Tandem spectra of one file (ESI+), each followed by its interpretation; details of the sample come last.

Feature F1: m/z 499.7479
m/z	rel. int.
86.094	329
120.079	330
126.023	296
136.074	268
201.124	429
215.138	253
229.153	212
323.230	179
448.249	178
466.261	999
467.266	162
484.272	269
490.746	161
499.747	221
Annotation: No annotation. RT = 208 s

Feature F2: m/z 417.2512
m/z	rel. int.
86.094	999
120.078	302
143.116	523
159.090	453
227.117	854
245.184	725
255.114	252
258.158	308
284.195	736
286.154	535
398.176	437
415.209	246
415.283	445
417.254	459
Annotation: Best ion formula, uncertain: C22H33N4O4+. A better scan would help confirm this. RT = 212 s

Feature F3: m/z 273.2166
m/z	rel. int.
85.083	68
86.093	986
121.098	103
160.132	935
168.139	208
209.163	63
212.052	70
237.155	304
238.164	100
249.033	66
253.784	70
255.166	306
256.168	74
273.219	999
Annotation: Low-mass fragments fit 160.132 C8H18NO2+. RT = 213 s

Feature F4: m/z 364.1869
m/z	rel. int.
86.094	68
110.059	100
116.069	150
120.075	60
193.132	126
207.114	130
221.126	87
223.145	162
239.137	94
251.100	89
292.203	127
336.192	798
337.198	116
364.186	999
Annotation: Ion formula C18H26N3O5+; adduct and structure open. A better scan would help confirm this. RT = 215 s

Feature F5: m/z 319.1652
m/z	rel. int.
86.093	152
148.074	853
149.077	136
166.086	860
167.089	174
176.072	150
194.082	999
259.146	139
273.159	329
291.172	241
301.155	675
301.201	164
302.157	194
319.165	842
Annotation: Best ion formula, uncertain: C17H23N2O4+. A better scan would help confirm this. RT = 216 s

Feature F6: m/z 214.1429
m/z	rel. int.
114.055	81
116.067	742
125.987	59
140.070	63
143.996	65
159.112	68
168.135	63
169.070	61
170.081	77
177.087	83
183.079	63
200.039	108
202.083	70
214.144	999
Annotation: Ion formula C11H20NO3+; adduct and structure open. A better scan would help confirm this. RT = 216 s

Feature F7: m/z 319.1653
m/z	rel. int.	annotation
134.060	120	C8H8NO+ loss of C9H15NO3
148.075	680	C9H10NO+ loss of C8H13NO3
149.079	106
166.085	999	C9H12NO2+ loss of C8H11NO2
167.087	97
176.069	74	C10H10NO2+ loss of C7H13NO2
194.081	661
195.084	87
259.143	86	C15H19N2O2+ loss of C2H4O2
273.158	224	C16H21N2O2+ loss of CH2O2
291.170	176
301.155	512
302.156	85
319.164	607	C17H23N2O4+ (precursor)
Annotation: Ion C17H23N2O4+, likely [M+H]+ of C17H22N2O4; structure open. A better scan would help confirm this. Confidence 0.78. RT = 217 s.
Candidates for C17H22N2O4 [M+H]+, with the chance of each: CCc1c(Cc2[nH]c(C(=O)O)c(C)c2CC)[nH]c(C(=O)O)c1C (13%) | not listed (87%)

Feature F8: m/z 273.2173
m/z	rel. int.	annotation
86.093	728
132.103	65
145.105	69
148.081	61
154.996	86
160.132	999	C8H18NO2+ loss of C6H11NO
168.136	112	C10H18NO+ loss of C4H11NO2
168.171	65
233.151	73
239.108	63
256.130	69
263.171	110
263.199	94
273.215	752	C14H29N2O3+ (precursor)
Annotation: Best ion formula, uncertain: C14H29N2O3+. Class: Carboxylic acids and derivatives. Confidence 0.53. RT = 217 s

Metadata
Species: Mus musculus
Mass spectrometer: maXis
Preparation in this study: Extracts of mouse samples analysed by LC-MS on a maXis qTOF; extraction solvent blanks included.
Model: MUP-uPA
Genotype: Iga knockout
Data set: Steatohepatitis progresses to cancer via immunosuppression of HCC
